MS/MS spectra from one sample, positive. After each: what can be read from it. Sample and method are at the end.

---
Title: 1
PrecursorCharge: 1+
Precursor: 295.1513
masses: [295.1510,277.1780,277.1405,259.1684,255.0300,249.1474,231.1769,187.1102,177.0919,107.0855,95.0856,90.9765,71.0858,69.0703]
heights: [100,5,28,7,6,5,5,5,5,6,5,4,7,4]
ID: Ion formula probably C14H24NaO5+. Confidence 0.70. RT = 2.9 min.
Annotated peaks: 69.0703 = C5H9+; 71.0858 = C5H11+; 95.0856 = C7H11+; 107.0855 = C8H11+; 177.0919 = C11H13O2+; 187.1102 = C11H16NaO+; 249.1474 = C13H22NaO3+ (loss of CH2O2); 277.1405 = C14H22NaO4+ (loss of H2O); 295.1510 = C14H24NaO5+ (precursor)

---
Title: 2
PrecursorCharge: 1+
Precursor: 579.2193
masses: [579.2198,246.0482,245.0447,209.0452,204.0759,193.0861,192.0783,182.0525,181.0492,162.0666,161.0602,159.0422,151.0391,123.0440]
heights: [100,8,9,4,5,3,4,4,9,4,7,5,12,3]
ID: Ion formula probably C30H36NaO10+. Confidence 0.57. RT = 2.9 min.
Annotated peaks: 123.0440 = C7H7O2+; 151.0391 = C8H7O3+; 159.0422 = C8H8NaO2+; 161.0602 = C10H9O2+; 162.0666 = C10H10O2+•; 181.0492 = C9H9O4+; 192.0783 = C11H12O3+•; 193.0861 = C11H13O3+; 204.0759 = C10H13NaO3+•; 209.0452 = C10H9O5+; 245.0447 = C13H9O5+; 579.2198 = C30H36NaO10+ (precursor)

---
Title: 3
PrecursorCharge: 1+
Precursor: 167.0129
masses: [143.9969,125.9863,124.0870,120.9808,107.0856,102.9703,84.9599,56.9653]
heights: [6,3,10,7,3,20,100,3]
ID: Reads as inorganic or metal-containing ion. Confidence 0.80. RT = 3.0 min

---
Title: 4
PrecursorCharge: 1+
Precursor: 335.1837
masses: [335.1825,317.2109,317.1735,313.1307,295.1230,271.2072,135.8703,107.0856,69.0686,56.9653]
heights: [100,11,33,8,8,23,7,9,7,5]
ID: Mass differences fit H2O to 317.1735. Fragments with one fitting formula: 107.0856 C8H11+. RT = 3.1 min

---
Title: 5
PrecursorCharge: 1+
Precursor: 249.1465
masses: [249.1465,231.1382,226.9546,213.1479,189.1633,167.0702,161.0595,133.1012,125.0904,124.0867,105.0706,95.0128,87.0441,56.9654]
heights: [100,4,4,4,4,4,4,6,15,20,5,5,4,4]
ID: Fragments with one fitting formula: 87.0441 C4H7O2+. RT = 3.2 min

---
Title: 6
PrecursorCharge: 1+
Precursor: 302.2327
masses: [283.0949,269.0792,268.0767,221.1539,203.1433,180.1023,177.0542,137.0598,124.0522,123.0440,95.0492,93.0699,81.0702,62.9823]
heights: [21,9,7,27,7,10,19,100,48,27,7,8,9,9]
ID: Ion formula probably C16H32NO4+. This spectrum alone may not be enough to confirm it. Confidence 0.74. RT = 3.3 min.
Annotated peaks: 81.0702 = C6H9+; 93.0699 = C7H9+; 95.0492 = C6H7O+; 123.0440 = C7H7O2+; 124.0522 = C7H8O2+•; 137.0598 = C8H9O2+; 203.1433 = C14H19O+ (loss of C2H13NO3); 221.1539 = C14H21O2+ (loss of C2H11NO2)

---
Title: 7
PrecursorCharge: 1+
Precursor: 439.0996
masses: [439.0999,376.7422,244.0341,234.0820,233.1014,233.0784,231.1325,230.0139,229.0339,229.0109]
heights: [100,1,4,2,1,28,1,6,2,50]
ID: C21H20NaO9+; most likely C21H20O9 as [M+Na]+. No structure assigned. Confidence 0.71. RT = 3.3 min.
Ranked candidates for C21H20O9 [M+Na]+: Cleomiscosin C, COc1cc(C2Oc3c(OC)cc4ccc(=O)oc4c3OC2CO)cc(OC)c1O, p=0.12; Aleuritin, COc1cc(C2Oc3c(OC)cc4oc(=O)ccc4c3OC2CO)cc(OC)c1O, p=0.05; Clemiscosin D, COc1cc(C2Oc3c(c(OC)cc4ccc(=O)oc34)OC2CO)cc(OC)c1O, p=0.03; not listed, p=0.80
Annotated peaks: 229.0109 = C10H6NaO5+; 233.0784 = C11H14NaO4+; 439.0999 = C21H20NaO9+ (precursor)

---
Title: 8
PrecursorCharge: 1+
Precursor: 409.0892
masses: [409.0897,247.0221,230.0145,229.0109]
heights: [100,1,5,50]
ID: Likely Cleomiscosin A, COc1cc(C2Oc3c(OC)cc4ccc(=O)oc4c3OC2CO)ccc1O or a close isomer (C20H18O8, [M+Na]+). Class: Coumarinolignans. Confidence 0.86. RT = 3.3 min.
Ranked candidates for C20H18O8 [M+Na]+: Cleomiscosin A, COc1cc(C2Oc3c(OC)cc4ccc(=O)oc4c3OC2CO)ccc1O, p=0.37; Cleomiscosin B, COc1cc(C2Oc3c(c(OC)cc4ccc(=O)oc34)OC2CO)ccc1O, p=0.18; not listed, p=0.45
Annotated peaks: 229.0109 = C10H6NaO5+; 409.0897 = C20H18NaO8+ (precursor)

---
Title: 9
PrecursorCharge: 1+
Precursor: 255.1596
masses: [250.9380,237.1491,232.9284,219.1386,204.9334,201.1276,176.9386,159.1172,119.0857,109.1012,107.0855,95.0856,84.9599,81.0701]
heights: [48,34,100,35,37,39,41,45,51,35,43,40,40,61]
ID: Composition C14H23O4+; not identified further. Confidence 0.93. RT = 3.3 min.
Annotated peaks: 81.0701 = C6H9+; 95.0856 = C7H11+; 107.0855 = C8H11+; 109.1012 = C8H13+; 119.0857 = C9H11+; 159.1172 = C12H15+ (loss of C2H8O4); 201.1276 = C14H17O+ (loss of 3 H2O); 219.1386 = C14H19O2+ (loss of 2 H2O); 237.1491 = C14H21O3+ (loss of H2O)

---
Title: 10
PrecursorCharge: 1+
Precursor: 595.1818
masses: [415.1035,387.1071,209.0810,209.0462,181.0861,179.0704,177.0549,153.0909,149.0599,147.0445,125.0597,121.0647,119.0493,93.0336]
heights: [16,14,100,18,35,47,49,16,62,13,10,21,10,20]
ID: Ion formula probably C31H31O12+. A better scan would help confirm this. Confidence 0.71. RT = 3.4 min.
Annotated peaks: 93.0336 = C6H5O+; 119.0493 = C8H7O+; 121.0647 = C8H9O+; 125.0597 = C7H9O2+; 147.0445 = C9H7O2+; 149.0599 = C9H9O2+; 153.0909 = C9H13O2+; 177.0549 = C10H9O3+; 179.0704 = C10H11O3+; 181.0861 = C10H13O3+; 209.0810 = C11H13O4+; 387.1071 = C20H19O8+; 415.1035 = C21H19O9+

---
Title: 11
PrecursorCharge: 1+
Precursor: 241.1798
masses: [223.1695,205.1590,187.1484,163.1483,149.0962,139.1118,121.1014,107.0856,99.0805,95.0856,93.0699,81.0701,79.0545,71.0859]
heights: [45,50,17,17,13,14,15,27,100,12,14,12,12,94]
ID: Tentatively the lipid FA 14:2;O (C14H24O3, [M+H]+). Confidence 0.58. RT = 3.4 min.
Annotated peaks: 71.0859 = C5H11+; 79.0545 = C6H7+; 81.0701 = C6H9+; 93.0699 = C7H9+; 95.0856 = C7H11+; 99.0805 = C6H11O+; 107.0856 = C8H11+; 121.1014 = C9H13+; 139.1118 = C9H15O+; 163.1483 = C12H19+ (loss of C2H6O3); 187.1484 = C14H19+ (loss of 3 H2O); 205.1590 = C14H21O+ (loss of 2 H2O); 223.1695 = C14H23O2+ (loss of H2O)

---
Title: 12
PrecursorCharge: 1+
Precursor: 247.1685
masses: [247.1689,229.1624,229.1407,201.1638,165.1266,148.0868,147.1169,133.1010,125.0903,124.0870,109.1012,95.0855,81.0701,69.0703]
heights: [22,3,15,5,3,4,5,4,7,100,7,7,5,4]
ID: Composition C16H23O2+; not identified further. RT = 3.4 min

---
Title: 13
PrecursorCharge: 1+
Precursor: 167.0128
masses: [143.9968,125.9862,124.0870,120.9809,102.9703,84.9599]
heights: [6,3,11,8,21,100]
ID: Reads as inorganic or metal-containing ion. Confidence 0.80. RT = 3.5 min

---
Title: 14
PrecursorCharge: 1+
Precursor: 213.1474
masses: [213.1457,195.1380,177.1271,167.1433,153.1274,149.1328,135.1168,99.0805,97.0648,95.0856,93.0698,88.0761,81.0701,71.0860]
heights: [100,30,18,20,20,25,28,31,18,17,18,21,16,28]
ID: Mass differences fit H2O to 195.1380, CH2O2 to 167.1433, C2H4O2 to 153.1274, CH2O2 + H2O to 149.1328. Fragments with one fitting formula: 149.1328 C11H17+, 135.1168 C10H15+, 95.0856 C7H11+, 93.0698 C7H9+, 81.0701 C6H9+, 71.0860 C5H11+. RT = 3.5 min

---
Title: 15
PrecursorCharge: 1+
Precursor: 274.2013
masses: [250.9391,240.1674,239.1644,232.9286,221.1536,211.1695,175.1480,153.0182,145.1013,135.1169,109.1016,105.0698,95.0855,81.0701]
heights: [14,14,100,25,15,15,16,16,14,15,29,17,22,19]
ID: Ion formula probably C14H28NO4+. Confidence 0.80. RT = 3.5 min.
Annotated peaks: 81.0701 = C6H9+; 95.0855 = C7H11+; 105.0698 = C8H9+; 109.1016 = C8H13+; 135.1169 = C10H15+; 145.1013 = C11H13+; 175.1480 = C13H19+ (loss of CH9NO4); 211.1695 = C13H23O2+ (loss of CH5NO2); 221.1536 = C14H21O2+ (loss of 2 H2O + NH3); 239.1644 = C14H23O3+ (loss of H2O + NH3)

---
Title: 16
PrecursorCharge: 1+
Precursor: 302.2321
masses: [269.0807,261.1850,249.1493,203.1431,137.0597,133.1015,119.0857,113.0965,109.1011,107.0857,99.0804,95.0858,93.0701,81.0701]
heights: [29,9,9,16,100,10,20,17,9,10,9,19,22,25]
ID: Ion formula probably C16H32NO4+. Confidence 0.59. RT = 3.5 min.
Annotated peaks: 81.0701 = C6H9+; 93.0701 = C7H9+; 95.0858 = C7H11+; 99.0804 = C6H11O+; 107.0857 = C8H11+; 109.1011 = C8H13+; 113.0965 = C7H13O+; 119.0857 = C9H11+; 133.1015 = C10H13+; 137.0597 = C8H9O2+; 203.1431 = C14H19O+ (loss of C2H13NO3)

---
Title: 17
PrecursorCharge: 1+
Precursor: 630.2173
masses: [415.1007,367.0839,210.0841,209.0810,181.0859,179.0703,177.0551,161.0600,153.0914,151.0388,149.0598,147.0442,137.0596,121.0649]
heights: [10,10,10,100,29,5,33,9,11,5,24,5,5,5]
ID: Ion formula probably C31H36NO13+. Confidence 0.51. RT = 3.5 min.
Annotated peaks: 121.0649 = C8H9O+; 137.0596 = C8H9O2+; 147.0442 = C9H7O2+; 149.0598 = C9H9O2+; 151.0388 = C8H7O3+; 153.0914 = C9H13O2+; 161.0600 = C10H9O2+; 177.0551 = C10H9O3+; 179.0703 = C10H11O3+; 181.0859 = C10H13O3+; 209.0810 = C11H13O4+; 415.1007 = C21H19O9+

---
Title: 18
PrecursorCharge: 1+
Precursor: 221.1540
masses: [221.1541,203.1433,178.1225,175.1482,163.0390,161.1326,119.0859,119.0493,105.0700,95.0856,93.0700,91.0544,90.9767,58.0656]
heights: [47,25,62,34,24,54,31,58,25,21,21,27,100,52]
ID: Composition C14H21O2+; not identified further. Confidence 0.99. RT = 3.5 min.
Annotated peaks: 91.0544 = C7H7+; 93.0700 = C7H9+; 95.0856 = C7H11+; 105.0700 = C8H9+; 119.0493 = C8H7O+; 119.0859 = C9H11+; 161.1326 = C12H17+ (loss of C2H4O2); 175.1482 = C13H19+ (loss of CH2O2); 203.1433 = C14H19O+ (loss of H2O); 221.1541 = C14H21O2+ (precursor)

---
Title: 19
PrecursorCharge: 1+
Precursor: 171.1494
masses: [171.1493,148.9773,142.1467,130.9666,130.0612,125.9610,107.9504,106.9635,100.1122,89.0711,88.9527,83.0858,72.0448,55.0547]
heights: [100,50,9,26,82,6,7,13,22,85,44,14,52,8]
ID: C9H19N2O+; most likely C9H18N2O as [M+H]+. No structure assigned. RT = 3.6 min

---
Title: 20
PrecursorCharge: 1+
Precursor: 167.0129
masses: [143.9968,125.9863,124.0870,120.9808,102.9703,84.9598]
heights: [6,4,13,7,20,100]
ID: Reads as inorganic or metal-containing ion. Confidence 0.80. RT = 3.7 min

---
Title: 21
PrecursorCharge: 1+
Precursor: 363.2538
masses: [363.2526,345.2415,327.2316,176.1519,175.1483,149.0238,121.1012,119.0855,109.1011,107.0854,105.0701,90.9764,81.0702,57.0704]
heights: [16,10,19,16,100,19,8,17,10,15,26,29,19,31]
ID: Ion formula probably C22H35O4+. Confidence 0.82. RT = 3.8 min.
Annotated peaks: 57.0704 = C4H9+; 81.0702 = C6H9+; 105.0701 = C8H9+; 107.0854 = C8H11+; 109.1011 = C8H13+; 119.0855 = C9H11+; 121.1012 = C9H13+; 149.0238 = C8H5O3+; 175.1483 = C13H19+; 327.2316 = C22H31O2+ (loss of 2 H2O); 345.2415 = C22H33O3+ (loss of H2O); 363.2526 = C22H35O4+ (precursor)

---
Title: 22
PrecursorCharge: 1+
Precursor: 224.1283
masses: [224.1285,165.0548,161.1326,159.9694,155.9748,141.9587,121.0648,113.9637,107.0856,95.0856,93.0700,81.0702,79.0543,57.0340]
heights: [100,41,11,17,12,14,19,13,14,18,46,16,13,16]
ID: Ion formula probably C12H18NO3+. Confidence 0.69. RT = 3.9 min.
Annotated peaks: 57.0340 = C3H5O+; 79.0543 = C6H7+; 81.0702 = C6H9+; 93.0700 = C7H9+; 95.0856 = C7H11+; 107.0856 = C8H11+; 121.0648 = C8H9O+; 165.0548 = C9H9O3+ (loss of C3H9N); 224.1285 = C12H18NO3+ (precursor)

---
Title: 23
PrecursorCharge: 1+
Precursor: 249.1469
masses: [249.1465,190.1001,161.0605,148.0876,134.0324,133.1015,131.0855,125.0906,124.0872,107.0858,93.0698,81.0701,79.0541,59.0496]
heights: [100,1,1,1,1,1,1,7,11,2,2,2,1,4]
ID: Fragments with one fitting formula: 133.1015 C10H13+, 131.0855 C10H11+, 107.0858 C8H11+, 93.0698 C7H9+, 81.0701 C6H9+, 79.0541 C6H7+, 59.0496 C3H7O+. RT = 4.0 min

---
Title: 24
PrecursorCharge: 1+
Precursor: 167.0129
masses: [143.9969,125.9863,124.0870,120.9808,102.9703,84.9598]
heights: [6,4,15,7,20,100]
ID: Reads as inorganic or metal-containing ion. Confidence 0.80. RT = 4.0 min

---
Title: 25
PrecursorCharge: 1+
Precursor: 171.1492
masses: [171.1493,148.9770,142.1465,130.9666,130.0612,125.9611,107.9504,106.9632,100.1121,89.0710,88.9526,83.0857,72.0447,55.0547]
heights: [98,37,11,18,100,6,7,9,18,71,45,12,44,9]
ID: C9H19N2O+; most likely C9H18N2O as [M+H]+. No structure assigned. RT = 4.0 min

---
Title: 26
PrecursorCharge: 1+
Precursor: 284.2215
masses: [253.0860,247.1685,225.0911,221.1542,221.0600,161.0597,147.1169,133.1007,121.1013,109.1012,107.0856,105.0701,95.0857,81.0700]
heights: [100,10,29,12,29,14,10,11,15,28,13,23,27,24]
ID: Ion formula probably C16H30NO3+. Some main peaks are unassigned, so the spectrum may be mixed. RT = 4.1 min

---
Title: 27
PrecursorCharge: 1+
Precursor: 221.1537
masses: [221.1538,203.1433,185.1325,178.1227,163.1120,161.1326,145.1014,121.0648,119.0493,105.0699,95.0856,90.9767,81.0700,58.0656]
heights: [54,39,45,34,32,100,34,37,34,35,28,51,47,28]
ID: C14H21O2+; most likely C14H20O2 as [M+H]+. No structure assigned. Confidence 0.82. RT = 4.1 min.
Annotated peaks: 81.0700 = C6H9+; 95.0856 = C7H11+; 105.0699 = C8H9+; 119.0493 = C8H7O+; 121.0648 = C8H9O+; 145.1014 = C11H13+ (loss of C3H8O2); 161.1326 = C12H17+ (loss of C2H4O2); 163.1120 = C11H15O+ (loss of C3H6O); 185.1325 = C14H17+ (loss of 2 H2O); 203.1433 = C14H19O+ (loss of H2O); 221.1538 = C14H21O2+ (precursor)

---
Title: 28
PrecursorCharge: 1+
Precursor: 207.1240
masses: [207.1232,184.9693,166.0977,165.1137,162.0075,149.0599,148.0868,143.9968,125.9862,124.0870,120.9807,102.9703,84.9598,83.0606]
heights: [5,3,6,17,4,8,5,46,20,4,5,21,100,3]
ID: Ion formula probably C10H15N4O+. This spectrum alone may not be enough to confirm it. Some main peaks are unassigned, so the spectrum may be mixed. RT = 4.1 min

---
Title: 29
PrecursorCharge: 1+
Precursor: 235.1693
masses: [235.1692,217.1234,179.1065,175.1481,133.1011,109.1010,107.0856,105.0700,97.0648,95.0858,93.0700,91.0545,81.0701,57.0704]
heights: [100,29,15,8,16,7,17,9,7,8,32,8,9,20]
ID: C15H23O2+; most likely C15H22O2 as [M+H]+. No structure assigned. Confidence 0.84. RT = 4.1 min.
Annotated peaks: 57.0704 = C4H9+; 81.0701 = C6H9+; 91.0545 = C7H7+; 93.0700 = C7H9+; 95.0858 = C7H11+; 97.0648 = C6H9O+; 105.0700 = C8H9+; 107.0856 = C8H11+; 109.1010 = C8H13+; 133.1011 = C10H13+; 175.1481 = C13H19+ (loss of C2H4O2); 179.1065 = C11H15O2+ (loss of C4H8); 235.1692 = C15H23O2+ (precursor)

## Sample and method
Organism or sample type: Mus musculus
Instrument: Q Exactive
Preparation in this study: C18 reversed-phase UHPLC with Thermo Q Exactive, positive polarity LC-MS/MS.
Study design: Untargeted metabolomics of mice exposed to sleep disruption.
Strain: C57BL/6N
Method: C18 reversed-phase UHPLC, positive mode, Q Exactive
Treatment: sleep disruption (group not specified)
Project: ONR MouseStudy
